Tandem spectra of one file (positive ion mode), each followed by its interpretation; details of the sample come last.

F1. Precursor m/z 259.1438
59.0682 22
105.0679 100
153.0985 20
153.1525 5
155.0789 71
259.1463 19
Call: Ion formula probably C15H19N2O2+. Confidence 0.64. Eluted at 19.3 min.
Annotated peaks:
105.0679 C8H9+
155.0789 C7H11N2O2+
Possible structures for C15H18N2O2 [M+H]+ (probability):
Propoxate, CCCOC(=O)c1cncn1C(C)c1ccccc1 (0.38)
other (0.62)

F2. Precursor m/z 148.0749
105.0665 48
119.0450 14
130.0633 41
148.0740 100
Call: Composition C9H10NO+; not identified further. A better scan would help confirm this. Eluted at 19.5 min.

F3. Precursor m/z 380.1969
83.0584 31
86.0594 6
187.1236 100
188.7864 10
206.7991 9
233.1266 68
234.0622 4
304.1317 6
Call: Candidate ion formulas, none certain: C22H26N3O3+ (79% of fragment height). If right, neutral C22H25N3O3, [M+H]+. Assuming C22H26N3O3+: peaks explained: 304.1317 C20H18NO2+, 234.0622 C14H8N3O+, 233.1266 C13H17N2O2+, 187.1236 C12H15N2+, 86.0594 C4H8NO+, 83.0584 C4H7N2+. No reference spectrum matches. Eluted at 19.5 min.

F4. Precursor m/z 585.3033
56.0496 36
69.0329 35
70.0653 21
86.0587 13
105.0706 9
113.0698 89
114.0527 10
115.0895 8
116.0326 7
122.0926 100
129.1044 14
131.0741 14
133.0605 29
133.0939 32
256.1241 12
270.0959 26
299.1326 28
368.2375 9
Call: Low-mass fragments fit 116.0326 C4H6NO3+, 86.0587 C4H8NO+, 70.0653 C4H8N+, 56.0496 C3H6N+. Possible markers: 70.0653 (proline immonium). No formula scored well. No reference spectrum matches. Eluted at 19.5 min.

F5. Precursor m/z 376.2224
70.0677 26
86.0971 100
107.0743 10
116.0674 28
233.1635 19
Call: [M+H]+ of C20H29N3O4; a weak lead is Leu-Phe-Pro, CC(C)CC(N)C(=O)NC(Cc1ccccc1)C(=O)N1CCCC1C(=O)O or something close to it. Confidence 0.52. Eluted at 19.7 min.
Annotated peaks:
86.0971 C5H12N+
233.1635 C14H21N2O+
Possible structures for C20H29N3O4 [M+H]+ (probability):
Leu-Phe-Pro, CC(C)CC(N)C(=O)NC(Cc1ccccc1)C(=O)N1CCCC1C(=O)O (0.25)
Ile-Phe-Pro, CCC(C)C(N)C(=O)NC(Cc1ccccc1)C(=O)N1CCCC1C(=O)O (0.09)
Phe-Leu-Pro, CC(C)CC(NC(=O)C(N)Cc1ccccc1)C(=O)N1CCCC1C(=O)O (0.04)
Phe-Ile-Pro, CCC(C)C(NC(=O)C(N)Cc1ccccc1)C(=O)N1CCCC1C(=O)O (0.04)
other (0.58)

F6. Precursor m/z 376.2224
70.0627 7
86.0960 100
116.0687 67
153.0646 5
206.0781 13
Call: Ion formula probably C20H30N3O4+. Confidence 0.70. Eluted at 19.7 min.
Annotated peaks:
86.0960 C5H12N+
116.0687 C5H10NO2+
153.0646 C7H9N2O2+
206.0781 C11H12NO3+
Possible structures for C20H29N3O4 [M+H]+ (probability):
Leu-Phe-Pro, CC(C)CC(N)C(=O)NC(Cc1ccccc1)C(=O)N1CCCC1C(=O)O (0.30)
Ile-Phe-Pro, CCC(C)C(N)C(=O)NC(Cc1ccccc1)C(=O)N1CCCC1C(=O)O (0.14)
other (0.56)

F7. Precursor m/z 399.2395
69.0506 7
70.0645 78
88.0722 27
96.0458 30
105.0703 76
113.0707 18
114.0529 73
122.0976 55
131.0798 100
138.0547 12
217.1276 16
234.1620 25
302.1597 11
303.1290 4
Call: Low-mass fragments fit 113.0707 C5H9N2O+, 70.0645 C4H8N+. Possible markers: 70.0645 (proline immonium). No formula scored well. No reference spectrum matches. Eluted at 19.8 min.

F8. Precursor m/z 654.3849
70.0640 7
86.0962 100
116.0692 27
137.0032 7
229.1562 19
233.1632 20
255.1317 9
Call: Low-mass fragments fit 116.0692 C5H10NO2+, 86.0962 C5H12N+, 70.0640 C4H8N+. Possible markers: 86.0962 (leucine or isoleucine immonium). No formula scored well. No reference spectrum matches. Eluted at 19.8 min.

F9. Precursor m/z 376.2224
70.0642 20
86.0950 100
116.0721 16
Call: Ion formula probably C20H30N3O4+. Confidence 0.51. Eluted at 19.9 min.
Annotated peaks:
70.0642 C4H8N+
86.0950 C5H12N+
Possible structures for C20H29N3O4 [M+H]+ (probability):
Leu-Phe-Pro, CC(C)CC(N)C(=O)NC(Cc1ccccc1)C(=O)N1CCCC1C(=O)O (0.37)
other (0.63)

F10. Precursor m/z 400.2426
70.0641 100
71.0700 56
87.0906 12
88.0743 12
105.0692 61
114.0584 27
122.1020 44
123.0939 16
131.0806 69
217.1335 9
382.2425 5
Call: Low-mass fragments fit 88.0743 C4H10NO+, 87.0906 C4H11N2+, 70.0641 C4H8N+. Possible markers: 70.0641 (proline immonium). No formula scored well. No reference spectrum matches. Eluted at 20.0 min.

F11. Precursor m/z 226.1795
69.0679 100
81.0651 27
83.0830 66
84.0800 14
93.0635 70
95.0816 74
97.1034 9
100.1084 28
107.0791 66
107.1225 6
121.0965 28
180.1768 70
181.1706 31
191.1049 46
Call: Composition C13H24NO2+; not identified further. A better scan would help confirm this. Much of the strong signal is not assigned to this ion. Eluted at 20.0 min.

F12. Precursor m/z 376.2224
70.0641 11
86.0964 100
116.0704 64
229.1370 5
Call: Ion formula probably C20H30N3O4+. Confidence 0.63. Eluted at 20.1 min.
Annotated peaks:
70.0641 C4H8N+
86.0964 C5H12N+
116.0704 C5H10NO2+
Possible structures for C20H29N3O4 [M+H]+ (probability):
Leu-Phe-Pro, CC(C)CC(N)C(=O)NC(Cc1ccccc1)C(=O)N1CCCC1C(=O)O (0.42)
Ile-Phe-Pro, CCC(C)C(N)C(=O)NC(Cc1ccccc1)C(=O)N1CCCC1C(=O)O (0.08)
other (0.50)

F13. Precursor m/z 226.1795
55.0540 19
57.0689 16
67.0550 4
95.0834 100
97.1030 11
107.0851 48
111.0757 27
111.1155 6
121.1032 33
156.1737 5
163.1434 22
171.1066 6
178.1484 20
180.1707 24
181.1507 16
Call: Ion formula probably C13H24NO2+. Confidence 0.90. Eluted at 20.2 min.
Annotated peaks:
55.0540 C4H7+
57.0689 C4H9+
67.0550 C5H7+
95.0834 C7H11+
107.0851 C8H11+
111.1155 C8H15+
156.1737 C10H22N+ (C3H2O2 lost)

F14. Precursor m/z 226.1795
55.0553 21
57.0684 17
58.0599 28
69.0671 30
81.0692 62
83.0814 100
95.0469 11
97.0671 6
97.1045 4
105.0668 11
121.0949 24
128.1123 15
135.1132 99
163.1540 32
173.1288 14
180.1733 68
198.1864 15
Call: Likely formula C13H23NO2 ([M+H]+, ion C13H24NO2+). Much of the strong signal is not assigned to this ion. Eluted at 20.3 min.

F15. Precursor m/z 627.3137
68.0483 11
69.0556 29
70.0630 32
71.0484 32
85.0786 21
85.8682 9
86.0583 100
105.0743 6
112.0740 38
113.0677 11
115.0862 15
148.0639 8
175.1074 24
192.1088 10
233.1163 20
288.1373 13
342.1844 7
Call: Low-mass fragments fit 115.0862 C5H11N2O+, 86.0583 C4H8NO+, 70.0630 C4H8N+. Possible markers: 70.0630 (proline immonium). Candidate ion formulas, none certain: C26H43N8O10+ (86% of fragment height). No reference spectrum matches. Eluted at 20.3 min.

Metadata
Organism: Streptomyces sp.
Instrument: 6530A Q-TOF LC/MS
Strain: KL118A
Latitude and longitude as deposited: 18.06 N, 89.48 W
Project: Mexican Actinobacterial Isolates
Tags: Streptomyces, Nocardia, Natural products
